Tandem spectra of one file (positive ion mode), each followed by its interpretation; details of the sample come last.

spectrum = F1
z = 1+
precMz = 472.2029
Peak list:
(70.0658 7.0) <C4H8N+>
(84.0812 8.5) <C5H10N+>
(118.0865 8.8) <C5H12NO2+>
(128.0709 4.2) <C6H10NO2+>
(130.0863 100.0) <C6H12NO2+>
(132.1021 5.3) <C6H14NO2+>
(195.0651 17.3) <C10H11O4+>
(292.0297 3.7)
(454.1735 5.8)
(472.2004 35.4) <precursor>
$$$$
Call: Ion formula probably C18H34NO13+. Retention time: 1.9 min.
Structure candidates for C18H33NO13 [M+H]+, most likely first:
0.07 CC(=O)NC(COC1OC(CO)C(OC2OC(CO)C(O)C(O)C2O)C(O)C1O)C(C)O
0.03 OCC1CNCC(O)C1OC1OC(CO)C(OC2OC(CO)C(O)C(O)C2O)C(O)C1O
0.90 none of these

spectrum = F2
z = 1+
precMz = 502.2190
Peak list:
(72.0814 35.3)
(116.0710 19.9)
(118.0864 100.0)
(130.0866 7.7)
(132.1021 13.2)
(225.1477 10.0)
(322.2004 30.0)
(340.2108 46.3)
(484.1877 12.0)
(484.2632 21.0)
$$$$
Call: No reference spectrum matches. Ranked ion formulas (unconfirmed): C25H32N3O8+, score 0.19. Small ions: 132.1021 C6H14NO2+, 130.0866 C6H12NO2+, 118.0864 C5H12NO2+, 116.0710 C5H10NO2+, 72.0814 C4H10N+. Retention time: 1.9 min.

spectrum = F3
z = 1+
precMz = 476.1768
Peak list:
(84.0814 5.6) <C5H10N+>
(86.0969 4.3) <C5H12N+>
(132.1020 7.4) <C6H14NO2+>
(136.0618 5.6)
(152.0706 19.5) <C8H10NO2+>
(170.0811 100.0) <C8H12NO3+>
(182.0811 5.6) <C9H12NO3+>
(314.0801 4.1)
(458.1757 4.3)
(476.1712 28.0) <precursor>
$$$$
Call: Ion formula probably C20H30NO12+. Retention time: 1.9 min.

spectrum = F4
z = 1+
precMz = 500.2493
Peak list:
(132.1023 2.7)
(272.1651 9.2) <C17H22NO2+>
(290.1742 5.3) <C17H24NO3+>
(302.1773 2.9)
(320.1860 32.6) <C18H26NO4+>
(336.1949 2.7)
(336.2297 4.6)
(336.2641 2.6)
(338.1959 100.0) <C18H28NO5+>
(500.2495 80.3) <precursor>
$$$$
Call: Likely formula C24H37NO10 ([M+H]+, ion C24H38NO10+). Retention time: 2.3 min.

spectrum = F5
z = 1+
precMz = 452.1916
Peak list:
(69.0704 3.3)
(70.0659 5.4) <C4H8N+>
(97.0653 12.0) <C6H9O+>
(115.0756 73.1) <C6H11O2+>
(116.0708 93.1) <C5H10NO2+>
(301.1075 5.1) <C17H17O5+>
(319.1175 100.0) <C17H19O6+>
(337.1280 10.2) <C17H21O7+>
(411.1989 4.8)
(452.1862 34.5)
$$$$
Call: Ion formula probably C22H30NO9+. Retention time: 4.0 min.

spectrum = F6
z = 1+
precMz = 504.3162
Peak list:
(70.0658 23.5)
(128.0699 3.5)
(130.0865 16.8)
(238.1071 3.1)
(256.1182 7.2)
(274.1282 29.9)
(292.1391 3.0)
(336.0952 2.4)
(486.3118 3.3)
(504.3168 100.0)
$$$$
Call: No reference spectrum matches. Ranked ion formulas (unconfirmed): C25H46NO9+, score 0.68. Under C25H46NO9+: main product ions: 292.1391 C12H22NO7+, 274.1282 C12H20NO6+, 256.1182 C12H18NO5+, 238.1071 C12H16NO4+. Retention time: 4.0 min.

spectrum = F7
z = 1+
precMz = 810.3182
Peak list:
(71.0499 8.1) <C4H7O+>
(72.0815 39.5) <C4H10N+>
(85.0291 36.2) <C4H5O2+>
(129.0546 21.4) <C6H9O3+>
(147.0645 7.1) <C6H11O4+>
(269.0806 100.0) <C16H13O4+>
(435.0880 7.3) <C27H15O6+>
(670.5573 8.4)
(695.0205 7.4)
(810.3110 23.8) <precursor>
$$$$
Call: Ion formula probably C38H52NO18+. This ion alone may not settle the call. Retention time: 4.1 min.

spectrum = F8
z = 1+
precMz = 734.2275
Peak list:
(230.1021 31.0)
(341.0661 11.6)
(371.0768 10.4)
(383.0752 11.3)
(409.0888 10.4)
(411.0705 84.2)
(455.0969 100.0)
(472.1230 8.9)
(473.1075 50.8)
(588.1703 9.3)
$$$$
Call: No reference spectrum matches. Ranked ion formulas (unconfirmed): C32H41NNaO17+, score 0.38; C34H40NO17+, score 0.23. Retention time: 4.3 min.

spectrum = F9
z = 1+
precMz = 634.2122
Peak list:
(112.0759 79.2) <C6H10NO+>
(118.0864 15.7) <C5H12NO2+>
(130.0863 88.9) <C6H12NO2+>
(313.0704 24.8) <C17H13O6+>
(341.0655 29.6) <C18H13O7+>
(343.0809 92.6) <C18H15O7+>
(372.1075 100.0) <C19H18NO7+>
(426.1179 39.0) <C22H20NO8+>
(427.1022 23.2) <C22H19O9+>
(488.1550 36.2) <C24H26NO10+>
$$$$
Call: Likely formula C30H35NO14 ([M+H]+, ion C30H36NO14+). Retention time: 4.3 min.

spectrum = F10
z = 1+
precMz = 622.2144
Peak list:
(139.0388 15.9) <C7H7O3+>
(207.0651 49.2) <C11H11O4+>
(328.0813 100.0) <C17H14NO6+>
(341.0653 27.7) <C18H13O7+>
(343.0812 22.1) <C18H15O7+>
(382.0921 38.7) <C20H16NO7+>
(409.0915 32.2)
(427.1022 76.2) <C22H19O9+>
(444.1289 44.2) <C22H22NO9+>
(590.1841 15.9)
$$$$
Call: Likely formula C29H35NO14 ([M+H]+, ion C29H36NO14+). Retention time: 4.3 min.

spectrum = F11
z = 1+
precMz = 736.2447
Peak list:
(325.0706 11.4) <C18H13O6+>
(341.0648 7.6) <C18H13O7+>
(355.0809 69.9) <C19H15O7+>
(393.0963 9.0) <C22H17O7+>
(395.0760 43.5) <C21H15O8+>
(421.0916 30.8) <C23H17O8+>
(439.1022 100.0) <C23H19O9+>
(457.1126 49.8) <C23H21O10+>
(475.1233 18.2) <C23H23O11+>
(603.1690 5.1) <C29H31O14+>
$$$$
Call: Ion formula probably C34H42NO17+. Retention time: 4.3 min.

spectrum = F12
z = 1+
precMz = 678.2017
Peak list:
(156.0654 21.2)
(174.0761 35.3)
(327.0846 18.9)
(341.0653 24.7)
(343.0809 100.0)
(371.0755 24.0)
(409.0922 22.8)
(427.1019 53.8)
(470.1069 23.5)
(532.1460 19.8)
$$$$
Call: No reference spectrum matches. Formula: undetermined. Precursor loses C6H10O4 to 532.1460. Retention time: 4.4 min.

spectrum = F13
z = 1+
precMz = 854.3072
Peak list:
(85.0289 11.8) <C4H5O2+>
(127.0390 3.1)
(129.0546 5.5) <C6H9O3+>
(145.0495 6.8) <C6H9O4+>
(269.0804 100.0) <C16H13O4+>
(271.0965 3.2)
(431.1332 4.6) <C22H23O9+>
(433.1489 5.2) <C22H25O9+>
(593.1863 11.0) <C28H33O14+>
(708.2494 5.9) <C33H42NO16+>
$$$$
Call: Ion formula probably C39H52NO20+. Retention time: 4.4 min.

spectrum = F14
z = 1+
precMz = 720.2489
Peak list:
(325.0702 8.5)
(355.0808 38.0)
(379.0808 41.9)
(405.0968 13.4) <C21H18NaO7+>
(423.1071 100.0) <C21H20NaO8+>
(441.1176 28.8)
(459.1283 41.1)
(587.1749 2.2)
(605.1860 10.4)
$$$$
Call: Ion formula probably C32H43NNaO16+. This ion alone may not settle the call. Retention time: 4.4 min.

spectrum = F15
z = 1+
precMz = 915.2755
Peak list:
(85.0289 12.7) <C4H5O2+>
(313.0701 8.7) <C17H13O6+>
(343.0811 22.7) <C18H15O7+>
(381.0965 10.4) <C21H17O7+>
(383.0756 57.1) <C20H15O8+>
(401.0869 14.6) <C20H17O9+>
(409.0916 9.4) <C22H17O8+>
(427.1020 100.0) <C22H19O9+>
(445.1127 55.4) <C22H21O10+>
(607.1647 25.3) <C28H31O15+>
$$$$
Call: Likely formula C40H50O24 ([M+H]+, ion C40H51O24+). Likely class: Flavonoids. Retention time: 4.4 min.

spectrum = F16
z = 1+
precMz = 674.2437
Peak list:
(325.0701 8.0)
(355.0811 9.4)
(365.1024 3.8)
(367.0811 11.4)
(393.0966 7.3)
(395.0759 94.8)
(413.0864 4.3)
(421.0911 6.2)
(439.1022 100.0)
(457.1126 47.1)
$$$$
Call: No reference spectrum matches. Ranked ion formulas (unconfirmed): C33H40NO14+, score 0.54. Under C33H40NO14+: fragment formulas: 457.1126 C23H21O10+, 439.1022 C23H19O9+, 421.0911 C23H17O8+, 413.0864 C21H17O9+, 395.0759 C21H15O8+, 393.0966 C22H17O7+, 367.0811 C20H15O7+, 355.0811 C19H15O7+, 325.0701 C18H13O6+. Retention time: 4.5 min.

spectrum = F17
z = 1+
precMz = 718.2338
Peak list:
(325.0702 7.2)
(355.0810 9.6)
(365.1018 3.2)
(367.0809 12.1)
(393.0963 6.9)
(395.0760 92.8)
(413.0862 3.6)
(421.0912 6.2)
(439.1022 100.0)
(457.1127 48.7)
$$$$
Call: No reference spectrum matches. Ranked ion formulas (unconfirmed): C34H40NO16+, score 0.76. Top candidate: [M+NH4]+ of C34H36O16. Under C34H40NO16+: fragment formulas: 457.1127 C23H21O10+, 439.1022 C23H19O9+, 421.0912 C23H17O8+, 395.0760 C21H15O8+, 393.0963 C22H17O7+, 367.0809 C20H15O7+, 355.0810 C19H15O7+, 325.0702 C18H13O6+. Retention time: 4.5 min.

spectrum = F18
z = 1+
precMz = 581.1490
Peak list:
(71.0498 12.0) <C4H7O+>
(85.0290 15.7) <C4H5O2+>
(313.0704 10.3) <C17H13O6+>
(343.0815 15.5) <C18H15O7+>
(355.0810 56.4) <C19H15O7+>
(371.0755 6.6) <C19H15O8+>
(373.0916 100.0) <C19H17O8+>
(381.0590 10.2)
(399.0680 20.0)
(417.0810 57.9) <C20H17O10+>
$$$$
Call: Ion formula probably C26H29O15+. Retention time: 4.6 min.

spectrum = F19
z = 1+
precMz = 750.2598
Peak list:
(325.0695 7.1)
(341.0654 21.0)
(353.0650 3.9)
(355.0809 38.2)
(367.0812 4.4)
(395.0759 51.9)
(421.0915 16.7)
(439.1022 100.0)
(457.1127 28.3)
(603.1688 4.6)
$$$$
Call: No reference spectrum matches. Ranked ion formulas (unconfirmed): C35H44NO17+, score 0.75. Top candidate: [M+NH4]+ of C35H40O17. Under C35H44NO17+: fragment formulas: 603.1688 C29H31O14+, 457.1127 C23H21O10+, 439.1022 C23H19O9+, 421.0915 C23H17O8+, 395.0759 C21H15O8+, 367.0812 C20H15O7+, 355.0809 C19H15O7+, 341.0654 C18H13O7+, 325.0695 C18H13O6+. Retention time: 4.7 min.

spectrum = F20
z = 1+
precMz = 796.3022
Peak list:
(70.0659 7.7) <C4H8N+>
(71.0498 14.6) <C4H7O+>
(85.0289 24.8) <C4H5O2+>
(129.0547 6.2) <C6H9O3+>
(308.1275 3.3)
(309.1122 12.7) <C19H17O4+>
(326.1384 20.0) <C19H20NO4+>
(488.1914 73.7) <C25H30NO9+>
(650.2441 100.0) <C31H40NO14+>
(796.3016 76.7) <precursor>
$$$$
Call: Likely formula C37H49NO18 ([M+H]+, ion C37H50NO18+). Retention time: 4.7 min.

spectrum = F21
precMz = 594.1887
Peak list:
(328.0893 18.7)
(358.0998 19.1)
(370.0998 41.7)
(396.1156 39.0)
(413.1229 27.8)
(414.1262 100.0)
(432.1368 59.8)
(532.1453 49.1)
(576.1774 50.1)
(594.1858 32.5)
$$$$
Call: Ion formula C28H33O14+; adduct and structure open. The selected precursor is its M+1 isotope peak. Retention time: 4.8 min.

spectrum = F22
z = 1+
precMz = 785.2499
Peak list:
(301.0714 10.3) <C16H13O6+>
(313.0704 35.1) <C17H13O6+>
(329.0653 22.4) <C17H13O7+>
(343.0806 19.3) <C18H15O7+>
(381.0962 14.9) <C21H17O7+>
(383.0742 9.6)
(409.0921 41.7) <C22H17O8+>
(427.1022 100.0) <C22H19O9+>
(445.1127 54.3) <C22H21O10+>
(621.1797 13.0) <C29H33O15+>
$$$$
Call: Likely formula C35H44O20 ([M+H]+, ion C35H45O20+). Likely class: Flavonoids. Retention time: 4.9 min.

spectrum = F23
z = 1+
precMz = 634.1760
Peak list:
(71.0498 18.0) <C4H7O+>
(85.0289 23.3) <C4H5O2+>
(313.0702 11.5) <C17H13O6+>
(339.0497 37.5) <C18H11O7+>
(408.1071 56.0) <C22H18NO7+>
(409.0916 97.8) <C22H17O8+>
(427.1026 30.3) <C22H19O9+>
(452.0971 44.7) <C23H18NO9+>
(470.1088 47.9) <C23H20NO10+>
(488.1183 100.0) <C23H22NO11+>
$$$$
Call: Ion formula probably C29H32NO15+. Retention time: 5.0 min.

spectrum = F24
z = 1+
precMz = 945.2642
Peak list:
(207.0650 36.0) <C11H11O4+>
(329.0652 16.5) <C17H13O7+>
(367.0813 12.1) <C20H15O7+>
(369.0604 58.7) <C19H13O8+>
(413.0862 100.0) <C21H17O9+>
(431.0955 9.4) <C21H19O10+>
(697.1743 7.3) <C34H33O16+>
(737.1685 11.2) <C36H33O17+>
(781.1982 38.8) <C38H37O18+>
(799.2103 12.2) <C38H39O19+>
$$$$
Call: Ion formula probably C44H49O23+. This ion alone may not settle the call. Retention time: 5.0 min.

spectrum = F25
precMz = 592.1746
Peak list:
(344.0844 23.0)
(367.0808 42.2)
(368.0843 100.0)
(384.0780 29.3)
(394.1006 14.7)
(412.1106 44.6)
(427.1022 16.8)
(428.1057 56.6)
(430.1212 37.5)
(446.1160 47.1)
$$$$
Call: Ion formula C28H31O14+; adduct and structure open. The selected precursor is its M+1 isotope peak. Retention time: 5.0 min.

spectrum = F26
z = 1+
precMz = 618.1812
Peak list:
(301.0707 7.4) <C16H13O6+>
(313.0705 13.5) <C17H13O6+>
(343.0812 19.3) <C18H15O7+>
(382.0919 25.7) <C20H16NO7+>
(408.1075 7.2) <C22H18NO7+>
(410.0868 100.0) <C21H16NO8+>
(428.0971 6.9) <C21H18NO9+>
(436.1024 10.9) <C23H18NO8+>
(454.1133 24.0) <C23H20NO9+>
(472.1237 27.1) <C23H22NO10+>
$$$$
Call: Likely formula C29H31NO14 ([M+H]+, ion C29H32NO14+). Likely class: Flavonoids. Retention time: 5.1 min.

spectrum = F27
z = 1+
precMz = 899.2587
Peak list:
(147.0441 22.5) <C9H7O2+>
(177.0546 77.2) <C10H9O3+>
(313.0705 23.2) <C17H13O6+>
(351.0857 12.9) <C20H15O6+>
(353.0652 64.1) <C19H13O7+>
(383.0756 16.4) <C20H15O8+>
(397.0916 100.0) <C21H17O8+>
(427.1020 32.7) <C22H19O9+>
(735.1910 54.4) <C37H35O16+>
(753.2020 30.7) <C37H37O17+>
$$$$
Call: Ion formula probably C43H47O21+. This ion alone may not settle the call. Retention time: 5.1 min.

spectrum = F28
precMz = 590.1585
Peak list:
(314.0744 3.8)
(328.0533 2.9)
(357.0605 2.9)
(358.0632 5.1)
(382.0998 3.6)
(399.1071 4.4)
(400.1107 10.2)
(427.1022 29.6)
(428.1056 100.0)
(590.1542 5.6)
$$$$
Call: Ion formula C28H29O14+; adduct and structure open. The selected precursor is its M+1 isotope peak. Retention time: 5.1 min.

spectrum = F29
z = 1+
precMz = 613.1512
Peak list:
(351.0470 6.2) <C17H12NaO7+>
(363.0463 5.2) <C18H12NaO7+>
(365.0630 8.8) <C18H14NaO7+>
(405.0579 12.6) <C20H14NaO8+>
(423.0682 27.6) <C20H16NaO9+>
(431.0723 5.4) <C22H16NaO8+>
(449.0839 26.9) <C22H18NaO9+>
(467.0947 99.8) <C22H20NaO10+>
(511.1221 2.9)
(613.1525 100.0) <precursor>
$$$$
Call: Tentatively 3'-O-Methylmaysin, COc1cc(-c2cc(=O)c3c(O)c(C4OC(C)C(=O)C(O)C4OC4OC(C)C(O)C(O)C4O)c(O)cc3o2)ccc1O or a related isomer (C28H30O14, [M+Na]+). Likely class: Flavonoids. Retention time: 5.1 min.

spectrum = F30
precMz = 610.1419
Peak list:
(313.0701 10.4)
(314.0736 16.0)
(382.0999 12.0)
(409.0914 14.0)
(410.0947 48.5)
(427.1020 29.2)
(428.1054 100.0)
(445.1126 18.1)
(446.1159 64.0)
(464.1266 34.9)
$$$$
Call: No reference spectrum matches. Ranked ion formulas (unconfirmed): C26H28NO16+, score 0.62. Under C26H28NO16+: fragment formulas: 445.1126 C22H21O10+, 428.1054 C14H22NO14+, 427.1020 C22H19O9+, 410.0947 C14H20NO13+, 409.0914 C22H17O8+, 382.0999 C13H20NO12+, 314.0736 C9H16NO11+, 313.0701 C17H13O6+. Retention time: 5.2 min.

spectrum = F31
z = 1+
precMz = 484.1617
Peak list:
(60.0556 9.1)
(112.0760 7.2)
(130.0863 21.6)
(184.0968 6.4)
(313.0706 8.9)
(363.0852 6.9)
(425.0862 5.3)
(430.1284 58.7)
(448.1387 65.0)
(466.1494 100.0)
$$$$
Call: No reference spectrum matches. Formula: undetermined. Small ions: 130.0863 C6H12NO2+, 112.0760 C6H10NO+. Retention time: 5.2 min.

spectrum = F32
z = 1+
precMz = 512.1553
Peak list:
(142.0862 73.1) <C7H12NO2+>
(194.0812 18.9) <C10H12NO3+>
(313.0703 100.0) <C17H13O6+>
(363.0856 20.0) <C21H15O6+>
(391.0806 23.7) <C22H15O7+>
(409.0916 44.8) <C22H17O8+>
(448.1390 28.6) <C25H22NO7+ (CH2O2 + H2O lost)>
(450.1181 51.9) <C24H20NO8+ (C2H6O2 lost)>
(476.1338 87.9) <C26H22NO8+ (2 H2O lost)>
(494.1441 21.3) <C26H24NO9+ (H2O lost)>
$$$$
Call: Ion formula probably C26H26NO10+. Retention time: 5.4 min.

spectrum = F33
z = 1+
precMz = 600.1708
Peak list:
(71.0498 7.9) <C4H7O+>
(85.0289 8.9) <C4H5O2+>
(129.0546 3.0)
(313.0704 54.7) <C17H13O6+>
(329.0653 40.2) <C17H13O7+>
(341.0655 8.9) <C18H13O7+>
(408.1075 52.0) <C22H18NO7+>
(418.0914 8.7) <C23H16NO7+>
(436.1026 100.0) <C23H18NO8+>
(454.1133 9.2) <C23H20NO9+>
$$$$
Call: Ion formula probably C29H30NO13+. This ion alone may not settle the call. Retention time: 5.4 min.

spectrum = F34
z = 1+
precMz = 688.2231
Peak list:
(98.0604 19.3) <C5H8NO+>
(355.0810 4.6) <C19H15O7+>
(367.0809 7.5) <C20H15O7+>
(393.0966 7.1) <C22H17O7+>
(395.0758 100.0) <C21H15O8+>
(421.0919 5.8) <C23H17O8+>
(439.1020 70.4) <C23H19O9+>
(480.1288 14.2) <C25H22NO9+>
(506.1442 4.7) <C27H24NO9+>
(524.1546 22.3) <C27H26NO10+>
$$$$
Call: Ion formula probably C33H38NO15+. Retention time: 5.5 min.

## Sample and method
Source: Senna hebecarpa
Instrument: Orbitrap Fusion
Run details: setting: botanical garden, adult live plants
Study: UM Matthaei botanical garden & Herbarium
